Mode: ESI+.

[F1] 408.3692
89.0612 18; 107.0709 1; 133.0865 18; 149.0228 2; 151.0967 4 <C6H15O4+>; 177.1120 6; 195.1229 100 <C8H19O5+>; 391.2867 1;
391.3422 68 <C22H47O5+ loss of NH3>; 408.3679 50 <C22H50NO5+ precursor>
Identity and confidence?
[M+NH4]+ of C22H46O5; a weak lead is 2-[2-[2-(2-tetradecoxyethoxy)ethoxy]ethoxy]ethanol, CCCCCCCCCCCCCCOCCOCCOCCOCCO or something close to it. Estimated probability 0.51. tR 2.6 min.
Candidates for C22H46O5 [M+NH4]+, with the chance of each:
- 51% 2-[2-[2-(2-tetradecoxyethoxy)ethoxy]ethoxy]ethanol, CCCCCCCCCCCCCCOCCOCCOCCOCCO
- 49% something else

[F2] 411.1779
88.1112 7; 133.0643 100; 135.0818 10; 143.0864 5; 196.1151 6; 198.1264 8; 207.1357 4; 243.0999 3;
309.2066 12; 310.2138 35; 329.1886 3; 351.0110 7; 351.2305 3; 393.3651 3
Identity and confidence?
Low-mass fragments fit 143.0864 C11H11+, 88.1112 C5H14N+. tR 2.6 min.

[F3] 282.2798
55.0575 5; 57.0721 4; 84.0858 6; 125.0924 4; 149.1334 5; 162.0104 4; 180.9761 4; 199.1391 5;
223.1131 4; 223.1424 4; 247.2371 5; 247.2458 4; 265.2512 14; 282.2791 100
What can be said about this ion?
Ion formula C18H36NO+; adduct and structure open. tR 2.7 min.

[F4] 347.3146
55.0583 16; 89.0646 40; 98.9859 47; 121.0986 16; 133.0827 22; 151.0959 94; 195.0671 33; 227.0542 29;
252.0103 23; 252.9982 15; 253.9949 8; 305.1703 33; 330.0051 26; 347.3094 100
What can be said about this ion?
Ion formula C20H43O4+; adduct and structure open. A better scan would help confirm this. tR 2.7 min.

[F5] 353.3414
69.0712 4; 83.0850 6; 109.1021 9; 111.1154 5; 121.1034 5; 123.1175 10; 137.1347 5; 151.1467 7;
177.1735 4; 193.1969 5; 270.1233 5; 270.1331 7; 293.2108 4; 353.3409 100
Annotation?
Low-mass fragments fit 123.1175 C9H15+, 109.1021 C8H13+, 83.0850 C6H11+. tR 2.7 min.

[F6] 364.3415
89.0611 23; 107.0713 2; 133.0865 8; 151.0967 100 <C6H15O4+>; 347.3159 41 <C20H43O4+ loss of NH3>; 364.3422 41 <C20H46NO4+ precursor>
Annotation?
[M+NH4]+ of C20H42O4; probably 2-[2-(2-tetradecoxyethoxy)ethoxy]ethanol, CCCCCCCCCCCCCCOCCOCCOCCO or a near isomer. Estimated probability 0.72. tR 2.7 min.
Candidates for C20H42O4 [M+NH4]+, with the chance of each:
- 72% 2-[2-(2-tetradecoxyethoxy)ethoxy]ethanol, CCCCCCCCCCCCCCOCCOCCOCCO
- 28% something else

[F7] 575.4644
119.0828 3; 205.1945 3 <C15H25+>; 387.3717 7; 389.3435 8 <C26H45O2+>; 403.3528 8; 427.2528 4; 461.3622 8 <C29H49O4+>; 515.3270 7;
521.4462 5; 531.2672 13; 539.4409 9; 543.4101 3; 557.4569 42 <C36H61O4+ loss of H2O>; 575.4653 100 <C36H63O5+ precursor>
Which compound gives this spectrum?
Ion formula probably C36H63O5+. A better scan would help confirm this. Estimated probability 0.76. tR 2.7 min.

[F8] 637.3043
337.0240 4 <C11H15O8P2+>; 393.0853 5 <C15H23O8P2+>; 469.1164 3 <C21H27O8P2+>; 525.1791 17 <C25H35O8P2+>; 581.2430 54 <C29H43O8P2+ loss of C4H8>; 635.2802 1; 637.3054 100 <C33H51O8P2+ precursor>
What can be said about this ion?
Ion formula probably C33H51O8P2+. This ion alone may not settle the call. Estimated probability 0.76. tR 2.7 min.

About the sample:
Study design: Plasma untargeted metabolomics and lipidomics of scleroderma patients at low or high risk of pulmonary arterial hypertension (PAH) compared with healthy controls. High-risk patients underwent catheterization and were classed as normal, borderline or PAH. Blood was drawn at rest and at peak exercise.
Run type: pooled QC
Method: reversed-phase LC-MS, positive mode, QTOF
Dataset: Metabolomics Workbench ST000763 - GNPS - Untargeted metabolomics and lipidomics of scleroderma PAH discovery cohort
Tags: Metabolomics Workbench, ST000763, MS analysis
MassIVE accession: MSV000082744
